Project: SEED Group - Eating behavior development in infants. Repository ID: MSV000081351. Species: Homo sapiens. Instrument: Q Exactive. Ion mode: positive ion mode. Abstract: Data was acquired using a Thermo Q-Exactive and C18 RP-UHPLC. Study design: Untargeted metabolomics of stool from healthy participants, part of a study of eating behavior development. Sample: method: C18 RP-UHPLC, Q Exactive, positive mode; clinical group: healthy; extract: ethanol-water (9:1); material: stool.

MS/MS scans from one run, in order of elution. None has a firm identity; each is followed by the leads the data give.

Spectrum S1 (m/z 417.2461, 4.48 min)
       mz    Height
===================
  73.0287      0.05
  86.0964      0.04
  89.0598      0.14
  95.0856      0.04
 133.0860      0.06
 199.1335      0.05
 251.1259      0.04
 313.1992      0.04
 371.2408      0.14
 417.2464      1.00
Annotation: Losses from the precursor: CH2O2 to 371.2408. Low-mass fragments fit 95.0856 C7H11+, 89.0598 C4H9O2+, 86.0964 C5H12N+, 73.0287 C3H5O2+.

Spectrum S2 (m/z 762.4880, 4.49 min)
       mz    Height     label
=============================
  67.0546      0.05   C5H7+
  73.0286      0.07 C3H5O2+
  87.0441      0.07 C4H7O2+
  89.0598      0.34 C4H9O2+
 109.1012      0.07  C8H13+
 133.0860      0.18
 177.1122      0.05 C8H17O4+
 199.1329      1.00 C11H19O3+
 200.1360      0.05
 229.1434      0.06 C12H21O4+
Annotation: Ion formula probably C35H72NO16+.

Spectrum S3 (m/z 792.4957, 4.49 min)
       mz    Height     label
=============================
  79.0544      0.09   C6H7+
  81.0336      0.08  C5H5O+
  87.0442      0.16 C4H7O2+
  89.0598      0.64 C4H9O2+
 121.1012      0.08  C9H13+
 133.0859      0.38
 177.1120      0.08 C8H17O4+
 229.1436      1.00 C12H21O4+
 273.1700      0.18 C14H25O5+
 317.1943      0.10 C16H29O6+
Annotation: Likely formula C36H70O17 ([M+NH4]+, ion C36H74NO17+).
Candidates for C36H70O17 [M+NH4]+, with the chance of each: O=C(O)CCCCCCCCC(=O)OCCOCCOCCOCCOCCOCCOCCOCCOCCOCCOCCOCCOCCO (in silico), p=10% | none of these, p=90%

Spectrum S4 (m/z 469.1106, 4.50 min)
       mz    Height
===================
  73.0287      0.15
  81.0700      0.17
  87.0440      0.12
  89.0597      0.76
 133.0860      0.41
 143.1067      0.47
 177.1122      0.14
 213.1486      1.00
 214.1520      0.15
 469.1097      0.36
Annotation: Low-mass fragments fit 143.1067 C8H15O2+, 89.0597 C4H9O2+, 87.0440 C4H7O2+, 81.0700 C6H9+, 73.0287 C3H5O2+. Ranked ion formulas (unconfirmed): C17H26O13P+ (92% of fragment height); C22H22NaO10+ (92% of fragment height); C24H21O10+ (92% of fragment height).

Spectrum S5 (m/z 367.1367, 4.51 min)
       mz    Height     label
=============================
 105.0682      0.08
 107.0838      0.05
 123.0786      0.12 C6H12NaO+
 147.1169      0.08 C11H15+
 165.1275      0.10 C11H17O+
 247.1289      0.11
 307.1143      0.18 C14H20NaO6+
 307.1502      1.00
 308.1537      0.06
 367.1360      0.10 C16H24NaO8+ precursor
Annotation: Likely formula C16H24O8 ([M+Na]+, ion C16H24NaO8+).
Candidates for C16H24O8 [M+Na]+, with the chance of each: CC(=O)OC1C(C)C(C)C(OC(C)=O)C(OC(C)=O)C1OC(C)=O, p=20% | [(2R,3S)-2,3,5-triacetyloxyoct-7-enyl] acetate, C=CCC(CC(OC(C)=O)C(COC(C)=O)OC(C)=O)OC(C)=O, p=5% | (2,3,4-triacetyloxy-5-methylcyclohexyl)methyl acetate, CC(=O)OCC1CC(C)C(OC(C)=O)C(OC(C)=O)C1OC(C)=O, p=3% | none of these, p=72%

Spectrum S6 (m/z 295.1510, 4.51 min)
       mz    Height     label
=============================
  71.0494      0.21  C4H7O+
  93.0699      0.04   C7H9+
  95.0855      0.13  C7H11+
 107.0855      0.06  C8H11+
 135.1168      0.16 C10H15+
 153.1274      0.23 C10H17O+
 175.1097      0.06 C10H16NaO+
 235.1306      0.48 C12H20NaO3+
 236.1340      0.03
 295.1511      1.00 C14H24NaO5+ precursor
Annotation: Ion formula probably C14H24NaO5+. Another ion of the same compound would help confirm this.

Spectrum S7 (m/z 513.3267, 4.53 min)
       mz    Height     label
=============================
  59.0496      0.19  C3H7O+
  73.0286      0.17 C3H5O2+
  81.0701      0.13   C6H9+
  87.0442      0.18 C4H7O2+
  89.0598      0.73 C4H9O2+
 133.0859      0.40
 143.1067      1.00 C8H15O2+
 177.1124      0.15 C8H17O4+
 213.1486      0.98 C12H21O3+
 214.1518      0.19
Annotation: Ion formula probably C24H49O11+.
Candidates for C24H48O11 [M+H]+, with the chance of each: CCCCCC(=O)OCCOCCOCCOCCOCCOCCOCCOCCOCCO, p=18% | none of these, p=82%

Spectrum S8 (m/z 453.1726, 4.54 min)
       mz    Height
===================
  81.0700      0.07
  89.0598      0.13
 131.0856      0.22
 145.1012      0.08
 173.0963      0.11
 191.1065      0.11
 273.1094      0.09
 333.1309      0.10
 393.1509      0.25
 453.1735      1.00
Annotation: Losses from the precursor: C2H4O2 to 393.1509, C6H12O6 to 273.1094. Low-mass fragments fit 145.1012 C11H13+, 131.0856 C10H11+, 89.0598 C4H9O2+, 81.0700 C6H9+.
